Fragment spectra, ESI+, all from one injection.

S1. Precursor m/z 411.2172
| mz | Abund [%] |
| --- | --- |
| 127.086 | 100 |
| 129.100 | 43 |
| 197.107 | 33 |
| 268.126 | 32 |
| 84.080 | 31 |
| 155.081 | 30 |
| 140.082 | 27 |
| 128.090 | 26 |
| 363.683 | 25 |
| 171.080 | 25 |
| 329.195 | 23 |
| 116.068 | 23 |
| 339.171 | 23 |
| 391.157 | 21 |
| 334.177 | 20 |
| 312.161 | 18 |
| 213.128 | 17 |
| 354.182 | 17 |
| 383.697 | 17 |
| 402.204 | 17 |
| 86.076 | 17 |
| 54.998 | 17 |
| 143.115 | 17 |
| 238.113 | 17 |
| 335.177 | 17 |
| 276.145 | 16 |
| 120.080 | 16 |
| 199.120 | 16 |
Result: By mass alone: 140.082 C6H10N3O+, 120.080 C8H10N+, 84.080 C5H10N+. Commonly read as 120.080 (phenylalanine immonium), 84.080 (lysine or pipecolate immonium), though other structures fit. No confident formula. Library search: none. Observed at 155 s.

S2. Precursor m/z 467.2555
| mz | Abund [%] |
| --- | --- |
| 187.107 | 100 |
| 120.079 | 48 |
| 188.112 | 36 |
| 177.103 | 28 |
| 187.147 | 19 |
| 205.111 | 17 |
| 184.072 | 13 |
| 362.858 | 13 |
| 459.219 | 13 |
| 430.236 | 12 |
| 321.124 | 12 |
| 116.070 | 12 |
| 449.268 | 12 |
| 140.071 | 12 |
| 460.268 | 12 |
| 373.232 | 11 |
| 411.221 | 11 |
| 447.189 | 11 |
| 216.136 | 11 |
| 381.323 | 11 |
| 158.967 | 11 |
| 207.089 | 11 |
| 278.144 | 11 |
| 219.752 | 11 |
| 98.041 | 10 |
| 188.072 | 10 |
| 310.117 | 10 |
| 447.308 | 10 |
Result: By mass alone: 140.071 C7H10NO2+, 116.070 C5H10NO2+. No confident formula. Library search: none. Observed at 226 s.

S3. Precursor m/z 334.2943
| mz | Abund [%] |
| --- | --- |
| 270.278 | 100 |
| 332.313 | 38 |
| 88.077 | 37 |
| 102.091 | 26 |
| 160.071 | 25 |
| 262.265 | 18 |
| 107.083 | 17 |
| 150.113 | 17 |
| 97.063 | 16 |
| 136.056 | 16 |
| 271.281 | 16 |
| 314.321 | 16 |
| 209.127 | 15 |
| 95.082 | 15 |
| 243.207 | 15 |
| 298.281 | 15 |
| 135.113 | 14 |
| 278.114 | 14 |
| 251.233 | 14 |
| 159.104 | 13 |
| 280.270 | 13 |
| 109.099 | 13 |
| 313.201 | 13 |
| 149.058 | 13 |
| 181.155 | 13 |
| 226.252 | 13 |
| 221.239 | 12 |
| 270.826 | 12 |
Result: Losses from the precursor: CH2O2 + H2O to 270.278. By mass alone: 150.113 C6H16NO3+. No confident formula. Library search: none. Observed at 356 s.

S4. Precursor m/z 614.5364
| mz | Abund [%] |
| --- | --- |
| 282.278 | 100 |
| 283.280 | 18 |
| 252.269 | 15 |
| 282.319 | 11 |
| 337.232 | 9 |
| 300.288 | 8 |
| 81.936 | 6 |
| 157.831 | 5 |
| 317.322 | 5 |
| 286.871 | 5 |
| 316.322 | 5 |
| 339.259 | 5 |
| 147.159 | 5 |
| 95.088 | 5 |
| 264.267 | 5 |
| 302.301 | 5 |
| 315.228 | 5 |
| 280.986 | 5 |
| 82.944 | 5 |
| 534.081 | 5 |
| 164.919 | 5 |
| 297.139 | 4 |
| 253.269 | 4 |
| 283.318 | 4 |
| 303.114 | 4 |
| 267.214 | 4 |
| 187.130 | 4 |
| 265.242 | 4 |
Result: Composition C36H72NO6+; not identified further. Observed at 393 s.

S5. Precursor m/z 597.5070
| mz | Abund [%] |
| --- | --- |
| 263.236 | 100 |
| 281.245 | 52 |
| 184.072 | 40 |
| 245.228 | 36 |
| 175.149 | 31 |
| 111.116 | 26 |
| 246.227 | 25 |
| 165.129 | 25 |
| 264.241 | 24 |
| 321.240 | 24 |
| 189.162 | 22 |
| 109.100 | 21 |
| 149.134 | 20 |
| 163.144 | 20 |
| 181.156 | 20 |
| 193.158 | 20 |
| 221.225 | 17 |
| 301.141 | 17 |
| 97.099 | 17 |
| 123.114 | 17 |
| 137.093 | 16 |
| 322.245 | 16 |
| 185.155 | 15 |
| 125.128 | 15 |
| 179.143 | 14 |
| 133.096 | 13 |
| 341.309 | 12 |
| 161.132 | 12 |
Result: By mass alone: 163.144 C7H19N2O2+, 161.132 C12H17+. No confident formula. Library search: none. Observed at 431 s.

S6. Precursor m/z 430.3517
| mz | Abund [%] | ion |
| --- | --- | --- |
| 132.102 | 100 | C6H14NO2+ |
| 86.096 | 49 | C5H12N+ |
| 386.339 | 15 |  |
| 220.802 | 14 |  |
| 326.314 | 12 |  |
| 327.230 | 12 |  |
| 184.083 | 12 |  |
| 183.100 | 11 |  |
| 148.077 | 11 |  |
| 71.957 | 11 |  |
| 88.101 | 11 |  |
| 180.151 | 11 |  |
| 325.331 | 11 |  |
| 169.099 | 10 |  |
| 87.104 | 10 |  |
| 227.171 | 10 |  |
| 411.350 | 10 |  |
| 134.041 | 10 |  |
| 172.142 | 10 |  |
| 201.165 | 10 | C15H21+ |
| 314.114 | 10 |  |
| 321.238 | 10 |  |
| 281.242 | 9 |  |
| 324.326 | 9 | C21H42NO+ |
| 81.071 | 9 |  |
| 133.067 | 9 |  |
| 277.220 | 9 |  |
| 279.163 | 9 |  |
Result: Tentative composition C24H48NO5+. Observed at 474 s.

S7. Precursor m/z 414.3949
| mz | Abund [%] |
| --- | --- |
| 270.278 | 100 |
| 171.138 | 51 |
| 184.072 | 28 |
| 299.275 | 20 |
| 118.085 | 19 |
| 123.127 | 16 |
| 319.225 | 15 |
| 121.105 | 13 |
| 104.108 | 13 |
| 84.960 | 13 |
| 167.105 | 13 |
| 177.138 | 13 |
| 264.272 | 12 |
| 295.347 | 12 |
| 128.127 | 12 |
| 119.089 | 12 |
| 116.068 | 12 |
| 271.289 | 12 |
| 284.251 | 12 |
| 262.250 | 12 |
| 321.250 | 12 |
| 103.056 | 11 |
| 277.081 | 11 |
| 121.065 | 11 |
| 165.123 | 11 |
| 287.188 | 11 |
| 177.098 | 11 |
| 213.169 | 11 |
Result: Tentative composition C25H52NO3+. Some main peaks are unassigned, so the spectrum may be mixed. Observed at 476 s.

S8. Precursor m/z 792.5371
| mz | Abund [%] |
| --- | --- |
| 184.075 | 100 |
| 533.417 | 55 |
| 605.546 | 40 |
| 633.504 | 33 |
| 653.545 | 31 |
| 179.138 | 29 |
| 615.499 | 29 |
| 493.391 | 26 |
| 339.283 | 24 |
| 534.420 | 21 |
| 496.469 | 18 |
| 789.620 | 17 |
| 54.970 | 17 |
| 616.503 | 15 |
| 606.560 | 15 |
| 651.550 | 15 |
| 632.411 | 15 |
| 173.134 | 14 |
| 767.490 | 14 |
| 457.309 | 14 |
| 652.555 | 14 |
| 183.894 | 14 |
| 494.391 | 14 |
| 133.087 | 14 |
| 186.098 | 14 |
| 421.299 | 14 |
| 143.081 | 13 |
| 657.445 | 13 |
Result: Tentative composition C41H79NO11P+. Observed at 481 s.

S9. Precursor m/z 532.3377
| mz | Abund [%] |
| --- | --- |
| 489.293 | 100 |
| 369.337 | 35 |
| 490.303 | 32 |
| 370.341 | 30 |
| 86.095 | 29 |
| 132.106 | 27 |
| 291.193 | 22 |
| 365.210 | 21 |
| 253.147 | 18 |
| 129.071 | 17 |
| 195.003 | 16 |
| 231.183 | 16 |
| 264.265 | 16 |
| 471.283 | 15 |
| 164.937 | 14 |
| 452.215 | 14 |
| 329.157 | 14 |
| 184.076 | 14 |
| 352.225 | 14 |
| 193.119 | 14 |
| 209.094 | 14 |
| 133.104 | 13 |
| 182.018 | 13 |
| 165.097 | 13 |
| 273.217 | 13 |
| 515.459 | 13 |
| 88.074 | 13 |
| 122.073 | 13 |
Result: Tentative composition C25H52NNaO7P+. Observed at 490 s.

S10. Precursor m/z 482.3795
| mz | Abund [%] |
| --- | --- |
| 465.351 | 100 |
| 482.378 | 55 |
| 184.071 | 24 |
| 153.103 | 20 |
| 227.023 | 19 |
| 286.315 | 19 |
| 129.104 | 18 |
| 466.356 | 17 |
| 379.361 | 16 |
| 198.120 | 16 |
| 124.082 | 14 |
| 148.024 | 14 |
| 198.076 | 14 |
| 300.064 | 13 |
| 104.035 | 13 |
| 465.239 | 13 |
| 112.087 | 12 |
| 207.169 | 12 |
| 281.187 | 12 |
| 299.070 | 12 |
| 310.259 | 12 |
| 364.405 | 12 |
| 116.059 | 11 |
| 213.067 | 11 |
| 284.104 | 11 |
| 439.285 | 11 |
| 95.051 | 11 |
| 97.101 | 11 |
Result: By mass alone: 112.087 C5H10N3+, 104.035 C3H6NO3+, 97.101 C7H13+. No confident formula. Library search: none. Observed at 495 s.

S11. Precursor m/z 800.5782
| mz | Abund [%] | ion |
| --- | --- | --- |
| 184.073 | 100 |  |
| 800.581 | 13 | precursor |
| 745.473 | 8 |  |
| 560.496 | 7 |  |
| 603.595 | 7 |  |
| 313.142 | 6 | C12H26O7P+ |
| 467.366 | 6 | C28H52O3P+ |
| 798.561 | 6 |  |
| 142.944 | 6 |  |
| 344.224 | 5 | C21H30NO3+ |
| 682.479 | 5 | C38H69NO7P+ |
| 277.217 | 5 | C18H29O2+ |
| 93.069 | 5 | C7H9+ |
| 186.079 | 5 |  |
| 741.552 | 5 |  |
| 259.201 | 5 |  |
| 436.223 | 5 |  |
| 336.267 | 5 | C17H39NO3P+ |
| 445.314 | 5 |  |
| 684.387 | 5 |  |
| 193.097 | 4 |  |
| 335.265 | 4 |  |
| 107.088 | 4 |  |
| 256.125 | 4 |  |
| 487.203 | 4 |  |
| 657.589 | 4 |  |
| 791.354 | 4 |  |
| 265.158 | 4 | C19H21O+ |
Result: A weak lead: PC 36:3;O, C44H82NO9P, [M+H]+. Observed at 505 s.

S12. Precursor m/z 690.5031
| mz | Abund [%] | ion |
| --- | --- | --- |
| 184.073 | 100 |  |
| 549.487 | 27 | C35H65O4+ |
| 363.254 | 15 | C22H35O4+ |
| 550.490 | 14 |  |
| 550.423 | 8 | C29H61NO6P+ |
| 280.260 | 7 |  |
| 185.076 | 7 |  |
| 333.234 | 6 |  |
| 389.302 | 6 |  |
| 149.136 | 5 |  |
| 514.173 | 5 |  |
| 186.106 | 5 |  |
| 312.267 | 5 |  |
| 378.341 | 5 |  |
| 679.383 | 5 |  |
| 201.117 | 5 |  |
| 326.192 | 5 |  |
| 362.320 | 5 |  |
| 385.714 | 5 |  |
| 405.225 | 5 |  |
| 237.226 | 5 |  |
| 298.144 | 5 | C18H20NO3+ |
| 393.266 | 5 |  |
| 349.273 | 5 | C22H37O3+ |
| 209.111 | 4 |  |
| 351.153 | 4 |  |
| 416.997 | 4 |  |
| 435.418 | 4 |  |
Result: Tentative composition C37H73NO8P+. This scan alone may not settle the call. Observed at 508 s.

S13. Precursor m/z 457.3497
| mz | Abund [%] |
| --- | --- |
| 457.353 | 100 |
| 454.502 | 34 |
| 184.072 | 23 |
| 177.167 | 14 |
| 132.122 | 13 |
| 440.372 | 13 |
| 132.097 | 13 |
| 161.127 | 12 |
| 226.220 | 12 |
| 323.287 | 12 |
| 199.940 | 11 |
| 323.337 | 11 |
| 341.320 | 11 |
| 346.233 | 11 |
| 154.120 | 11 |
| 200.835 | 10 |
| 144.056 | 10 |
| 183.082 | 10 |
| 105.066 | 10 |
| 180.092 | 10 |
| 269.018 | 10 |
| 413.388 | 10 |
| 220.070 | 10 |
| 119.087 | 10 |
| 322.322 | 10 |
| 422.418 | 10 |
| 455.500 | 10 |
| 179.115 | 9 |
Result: By mass alone: 144.056 C8H6N3+, 105.066 C3H9N2O2+. No confident formula. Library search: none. Observed at 521 s.

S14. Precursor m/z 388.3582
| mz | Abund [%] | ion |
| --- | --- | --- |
| 105.069 | 100 | C8H9+ |
| 386.373 | 21 |  |
| 388.357 | 15 | precursor |
| 165.095 | 14 |  |
| 103.055 | 12 | C8H7+ |
| 118.842 | 11 |  |
| 386.399 | 11 |  |
| 133.106 | 11 |  |
| 217.140 | 11 |  |
| 121.071 | 10 |  |
| 213.166 | 10 |  |
| 219.136 | 10 |  |
| 357.835 | 10 |  |
| 284.295 | 9 | C18H38NO+ |
| 91.053 | 9 |  |
| 103.076 | 9 |  |
| 107.074 | 8 |  |
| 183.087 | 8 |  |
| 121.104 | 8 |  |
| 283.280 | 8 |  |
| 343.295 | 8 |  |
| 331.255 | 8 |  |
| 335.127 | 8 |  |
| 294.172 | 8 |  |
| 386.187 | 8 |  |
| 184.069 | 7 |  |
| 94.050 | 7 |  |
| 181.115 | 7 |  |
Result: Tentative composition C26H46NO+. Observed at 617 s.

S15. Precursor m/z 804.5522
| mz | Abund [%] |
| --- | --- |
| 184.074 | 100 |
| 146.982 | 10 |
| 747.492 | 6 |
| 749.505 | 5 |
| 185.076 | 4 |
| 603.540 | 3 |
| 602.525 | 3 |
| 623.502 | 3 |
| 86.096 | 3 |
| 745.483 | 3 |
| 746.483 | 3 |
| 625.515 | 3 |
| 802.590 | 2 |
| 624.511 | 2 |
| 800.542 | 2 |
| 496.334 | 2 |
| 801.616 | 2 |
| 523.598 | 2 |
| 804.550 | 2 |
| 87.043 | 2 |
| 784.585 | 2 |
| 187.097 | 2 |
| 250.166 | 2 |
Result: Ion C46H79NO8P+, likely [M+H]+ of C46H78NO8P; structure open. Observed at 628 s.

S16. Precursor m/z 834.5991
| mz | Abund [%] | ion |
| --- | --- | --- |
| 184.073 | 100 |  |
| 834.597 | 19 | precursor |
| 649.502 | 16 |  |
| 647.495 | 13 |  |
| 185.077 | 10 |  |
| 773.525 | 9 |  |
| 771.516 | 9 |  |
| 774.507 | 9 |  |
| 146.981 | 8 |  |
| 227.130 | 8 |  |
| 831.573 | 8 |  |
| 133.086 | 8 |  |
| 775.528 | 7 | C45H76O8P+ (loss of C3H9N) |
| 760.020 | 7 |  |
| 772.489 | 7 |  |
| 329.301 | 7 |  |
| 648.496 | 7 |  |
| 651.632 | 6 |  |
| 143.091 | 6 |  |
| 311.295 | 6 | C20H39O2+ |
| 422.785 | 6 |  |
| 774.574 | 6 |  |
| 830.568 | 6 |  |
| 83.085 | 6 | C6H11+ |
| 181.164 | 6 |  |
| 227.175 | 6 |  |
| 692.529 | 5 |  |
| 638.616 | 5 |  |
Result: Probably PC 40:6, C48H84NO8P, as [M+H]+. Observed at 649 s.

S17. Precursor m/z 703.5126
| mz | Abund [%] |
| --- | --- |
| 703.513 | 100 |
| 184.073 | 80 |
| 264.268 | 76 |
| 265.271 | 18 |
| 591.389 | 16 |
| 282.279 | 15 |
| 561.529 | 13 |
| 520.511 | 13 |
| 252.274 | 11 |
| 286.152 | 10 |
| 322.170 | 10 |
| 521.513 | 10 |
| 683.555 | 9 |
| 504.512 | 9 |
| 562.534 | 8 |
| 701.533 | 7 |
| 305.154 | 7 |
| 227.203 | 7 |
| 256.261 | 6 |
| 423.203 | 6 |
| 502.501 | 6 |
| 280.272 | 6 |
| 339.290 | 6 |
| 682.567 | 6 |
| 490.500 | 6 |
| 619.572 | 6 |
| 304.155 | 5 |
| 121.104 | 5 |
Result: No confident formula. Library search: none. Observed at 673 s.

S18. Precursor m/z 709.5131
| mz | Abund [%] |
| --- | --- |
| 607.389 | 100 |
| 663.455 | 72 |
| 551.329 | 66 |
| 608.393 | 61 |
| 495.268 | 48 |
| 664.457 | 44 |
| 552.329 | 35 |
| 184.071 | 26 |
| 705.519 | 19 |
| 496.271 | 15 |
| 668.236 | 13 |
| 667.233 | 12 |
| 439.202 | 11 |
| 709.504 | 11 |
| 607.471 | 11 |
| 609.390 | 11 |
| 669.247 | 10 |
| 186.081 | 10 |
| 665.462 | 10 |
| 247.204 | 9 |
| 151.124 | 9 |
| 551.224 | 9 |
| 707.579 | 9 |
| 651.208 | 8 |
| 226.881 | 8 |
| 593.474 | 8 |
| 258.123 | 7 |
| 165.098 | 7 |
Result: Losses from the precursor: C2H7N to 664.457. By mass alone: 151.124 C9H15N2+. No confident formula. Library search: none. Observed at 700 s.

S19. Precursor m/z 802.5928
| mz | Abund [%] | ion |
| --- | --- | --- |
| 184.074 | 100 |  |
| 800.578 | 12 |  |
| 185.074 | 10 |  |
| 784.581 | 6 |  |
| 802.583 | 5 |  |
| 146.981 | 5 |  |
| 95.086 | 5 | C7H11+ |
| 183.073 | 4 |  |
| 663.432 | 4 |  |
| 151.124 | 4 |  |
| 367.240 | 4 |  |
| 613.992 | 4 |  |
| 507.402 | 4 |  |
| 264.240 | 4 |  |
| 643.589 | 4 |  |
| 800.477 | 3 |  |
| 601.516 | 3 |  |
| 87.099 | 3 |  |
| 749.491 | 3 |  |
| 155.143 | 3 |  |
| 283.253 | 3 |  |
| 701.503 | 3 |  |
| 623.500 | 3 |  |
| 777.175 | 3 |  |
| 493.381 | 3 |  |
| 784.665 | 3 |  |
| 183.973 | 3 |  |
| 577.535 | 3 |  |
Result: A weak lead: PC 36:2;O, C44H84NO9P, [M+H]+. This scan alone may not settle the call. Observed at 737 s.

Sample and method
Organism listed for the study: Homo sapiens
Acquired on: maXis
This injection: food sample: FF13; material: fermented food
Data set: CF Sputum vs. Food
MassIVE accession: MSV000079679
